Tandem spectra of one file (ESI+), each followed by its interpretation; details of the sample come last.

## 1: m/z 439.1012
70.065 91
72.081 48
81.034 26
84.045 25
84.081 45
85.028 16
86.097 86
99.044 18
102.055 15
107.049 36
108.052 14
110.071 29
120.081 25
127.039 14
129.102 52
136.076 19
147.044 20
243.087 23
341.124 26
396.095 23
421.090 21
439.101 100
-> C17H20N4O8P+; most likely C17H19N4O8P as [M+H]+. No structure assigned. (p = 0.72). Retention time: 1.8 min.
Peaks: 70.065 C4H8N+; 72.081 C4H10N+; 81.034 C5H5O+; 84.045 C4H6NO+; 84.081 C5H10N+; 85.028 C4H5O2+; 86.097 C5H12N+; 99.044 C5H7O2+; 102.055 C4H8NO2+; 107.049 C7H7O+; 110.071 C5H8N3+; 120.081 C8H10N+; 127.039 C6H7O3+; 129.102 C6H13N2O+; 136.076 C8H10NO+; 147.044 C9H7O2+; 341.124 C17H17N4O4+ (loss of H3PO4); 396.095 C16H19N3O7P+ (loss of HNCO); 421.090 C17H18N4O7P+ (loss of H2O); 439.101 C17H20N4O8P+ precursor
Chance of each structure: Cc1cc2nc3c(O)nc(=O)nc-3n(CC(O)C(O)C3COP(=O)(O)O3)c2cc1C as [M+H]+, p=26%; flavin mononucleotide, Cc1cc2nc3c(O)nc(=O)nc-3n(CC(O)C(O)C(O)COP(=O)(O)O)c2cc1C as [M+H-H2O]+, p=4%; something else, p=70%

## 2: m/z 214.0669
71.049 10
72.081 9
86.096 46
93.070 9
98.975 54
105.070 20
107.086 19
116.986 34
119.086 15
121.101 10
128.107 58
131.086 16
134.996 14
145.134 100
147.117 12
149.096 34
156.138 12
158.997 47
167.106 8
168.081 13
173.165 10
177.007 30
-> Low-mass fragments fit 86.096 C5H12N+, 72.081 C4H10N+. Retention time: 1.9 min.

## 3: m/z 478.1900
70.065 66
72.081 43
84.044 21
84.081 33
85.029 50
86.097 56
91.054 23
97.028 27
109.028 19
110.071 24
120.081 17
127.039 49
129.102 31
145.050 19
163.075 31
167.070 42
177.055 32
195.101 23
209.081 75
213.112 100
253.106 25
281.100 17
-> Best ion formula, uncertain: C20H32NO12+. A better scan would help confirm this. (p = 0.77). Retention time: 2.1 min.
Peaks: 85.029 C4H5O2+; 91.054 C7H7+; 97.028 C5H5O2+; 109.028 C6H5O2+; 127.039 C6H7O3+; 145.050 C6H9O4+; 163.075 C10H11O2+; 167.070 C9H11O3+; 177.055 C10H9O3+; 195.101 C11H15O3+; 209.081 C11H13O4+; 213.112 C11H17O4+; 253.106 C13H17O5+; 281.100 C14H17O6+

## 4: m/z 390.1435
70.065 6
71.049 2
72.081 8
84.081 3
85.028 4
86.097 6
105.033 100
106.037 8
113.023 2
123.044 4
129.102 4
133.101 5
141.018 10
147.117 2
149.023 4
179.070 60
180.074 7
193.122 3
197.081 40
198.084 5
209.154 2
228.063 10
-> Low-mass fragments fit 133.101 C10H13+, 86.097 C5H12N+, 72.081 C4H10N+, 70.065 C4H8N+. Retention time: 2.1 min.

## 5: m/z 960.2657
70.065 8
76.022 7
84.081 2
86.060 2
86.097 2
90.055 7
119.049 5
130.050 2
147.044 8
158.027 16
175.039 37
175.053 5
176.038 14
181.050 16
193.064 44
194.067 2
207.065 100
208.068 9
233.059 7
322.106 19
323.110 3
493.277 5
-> Low-mass fragments fit 90.055 C3H8NO2+, 70.065 C4H8N+. Retention time: 2.1 min.

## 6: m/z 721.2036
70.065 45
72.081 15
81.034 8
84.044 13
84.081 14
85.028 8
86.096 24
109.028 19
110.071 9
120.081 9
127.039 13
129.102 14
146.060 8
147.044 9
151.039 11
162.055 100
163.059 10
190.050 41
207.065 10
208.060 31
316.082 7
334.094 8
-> Low-mass fragments fit 120.081 C8H10N+, 86.096 C5H12N+, 85.028 C4H5O2+, 84.081 C5H10N+, 84.044 C4H6NO+, 72.081 C4H10N+, 70.065 C4H8N+. Possible markers: 86.096 (leucine or isoleucine immonium), 70.065 (proline immonium). Candidate ion formulas, none certain: C27H37N4O19+, score 0.12. Retention time: 2.4 min.

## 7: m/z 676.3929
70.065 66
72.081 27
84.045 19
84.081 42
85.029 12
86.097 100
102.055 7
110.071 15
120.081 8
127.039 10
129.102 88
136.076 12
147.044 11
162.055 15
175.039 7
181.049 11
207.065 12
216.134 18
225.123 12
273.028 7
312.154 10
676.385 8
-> Low-mass fragments fit 136.076 C8H10NO+, 120.081 C8H10N+, 102.055 C4H8NO2+, 86.097 C5H12N+, 85.029 C4H5O2+, 84.081 C5H10N+, 84.045 C4H6NO+, 72.081 C4H10N+, 70.065 C4H8N+. Possible markers: 86.097 (leucine or isoleucine immonium), 84.081 (lysine or pipecolate immonium), 84.045 (glutamate or glutamine fragment). Retention time: 2.4 min.

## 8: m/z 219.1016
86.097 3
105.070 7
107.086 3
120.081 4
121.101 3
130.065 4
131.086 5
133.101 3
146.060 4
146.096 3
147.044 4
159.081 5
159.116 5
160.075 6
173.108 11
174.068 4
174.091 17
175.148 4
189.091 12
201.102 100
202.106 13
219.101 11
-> Best ion formula, uncertain: C13H15O3+. A better scan would help confirm this. Much of the strong signal is not assigned to this ion. Retention time: 2.4 min.

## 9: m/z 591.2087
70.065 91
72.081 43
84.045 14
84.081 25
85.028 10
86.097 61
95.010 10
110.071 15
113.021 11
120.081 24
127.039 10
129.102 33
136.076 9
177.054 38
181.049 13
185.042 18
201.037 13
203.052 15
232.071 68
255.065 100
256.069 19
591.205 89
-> Low-mass fragments fit 120.081 C8H10N+, 86.097 C5H12N+, 85.028 C4H5O2+, 84.081 C5H10N+, 84.045 C4H6NO+, 72.081 C4H10N+, 70.065 C4H8N+. Possible markers: 120.081 (phenylalanine immonium), 86.097 (leucine or isoleucine immonium), 84.081 (lysine or pipecolate immonium). Retention time: 2.5 min.

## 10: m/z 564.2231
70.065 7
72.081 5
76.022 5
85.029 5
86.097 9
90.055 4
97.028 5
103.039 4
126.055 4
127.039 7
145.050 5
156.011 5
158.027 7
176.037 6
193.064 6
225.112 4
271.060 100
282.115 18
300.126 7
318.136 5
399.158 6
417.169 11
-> Low-mass fragments fit 86.097 C5H12N+, 85.029 C4H5O2+, 72.081 C4H10N+, 70.065 C4H8N+. Retention time: 2.5 min.

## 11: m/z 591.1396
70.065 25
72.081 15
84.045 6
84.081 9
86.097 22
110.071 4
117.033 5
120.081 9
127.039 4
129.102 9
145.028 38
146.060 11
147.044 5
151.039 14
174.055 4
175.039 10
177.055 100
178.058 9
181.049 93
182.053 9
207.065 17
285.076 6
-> Low-mass fragments fit 120.081 C8H10N+, 86.097 C5H12N+, 84.081 C5H10N+, 84.045 C4H6NO+, 72.081 C4H10N+, 70.065 C4H8N+. Possible markers: 86.097 (leucine or isoleucine immonium), 70.065 (proline immonium). Retention time: 2.7 min.

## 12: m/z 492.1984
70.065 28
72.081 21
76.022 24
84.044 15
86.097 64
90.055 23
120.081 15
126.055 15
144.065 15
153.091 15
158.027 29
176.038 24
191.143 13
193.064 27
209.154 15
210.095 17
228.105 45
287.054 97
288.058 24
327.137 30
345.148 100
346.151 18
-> Best ion formula, uncertain: C20H34N3O9S+. (p = 0.74). Retention time: 2.7 min.
Peaks: 70.065 C4H8N+; 72.081 C4H10N+; 76.022 C2H6NS+; 84.044 C4H6NO+; 86.097 C5H12N+; 90.055 C3H8NO2+; 120.081 C8H10N+; 126.055 C6H8NO2+; 144.065 C6H10NO3+; 153.091 C9H13O2+; 158.027 C6H8NO2S+; 176.038 C6H10NO3S+; 191.143 C13H19O+; 209.154 C13H21O2+; 210.095 C11H16NOS+; 228.105 C11H18NO2S+; 287.054 C7H15N2O8S+; 327.137 C15H23N2O4S+; 345.148 C15H25N2O5S+

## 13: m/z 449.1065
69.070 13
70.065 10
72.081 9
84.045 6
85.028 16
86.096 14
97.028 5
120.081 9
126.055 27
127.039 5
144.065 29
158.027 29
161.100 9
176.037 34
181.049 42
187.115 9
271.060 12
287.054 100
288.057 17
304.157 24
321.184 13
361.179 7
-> Precursor loses C6H10O5 to 287.054. Low-mass fragments fit 144.065 C6H10NO3+, 120.081 C8H10N+, 86.096 C5H12N+, 85.028 C4H5O2+, 84.045 C4H6NO+, 72.081 C4H10N+, 70.065 C4H8N+, 69.070 C5H9+. Retention time: 2.7 min.

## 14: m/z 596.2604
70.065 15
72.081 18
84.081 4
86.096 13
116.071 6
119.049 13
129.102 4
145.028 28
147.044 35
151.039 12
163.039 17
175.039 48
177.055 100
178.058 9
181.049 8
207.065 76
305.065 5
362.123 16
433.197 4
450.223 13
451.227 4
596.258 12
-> Low-mass fragments fit 116.071 C5H10NO2+, 86.096 C5H12N+, 72.081 C4H10N+, 70.065 C4H8N+. Retention time: 2.7 min.

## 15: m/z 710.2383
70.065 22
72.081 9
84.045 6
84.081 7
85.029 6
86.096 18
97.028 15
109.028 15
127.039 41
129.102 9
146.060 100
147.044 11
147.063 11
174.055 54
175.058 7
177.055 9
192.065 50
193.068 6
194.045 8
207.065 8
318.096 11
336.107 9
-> Low-mass fragments fit 86.096 C5H12N+, 85.029 C4H5O2+, 84.081 C5H10N+, 84.045 C4H6NO+, 72.081 C4H10N+, 70.065 C4H8N+. Possible markers: 86.096 (leucine or isoleucine immonium), 70.065 (proline immonium). Retention time: 2.8 min.

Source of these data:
Sample origin: Mus musculus
Acquired on: Q Exactive
Preparation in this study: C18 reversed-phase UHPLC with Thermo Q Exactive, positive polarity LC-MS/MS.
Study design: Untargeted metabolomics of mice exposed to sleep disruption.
Treatment: sleep disruption (group not specified)
Strain: C57BL/6N
Method: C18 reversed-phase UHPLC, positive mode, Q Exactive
Project: ONR MouseStudy
Keywords: Sleep disruption
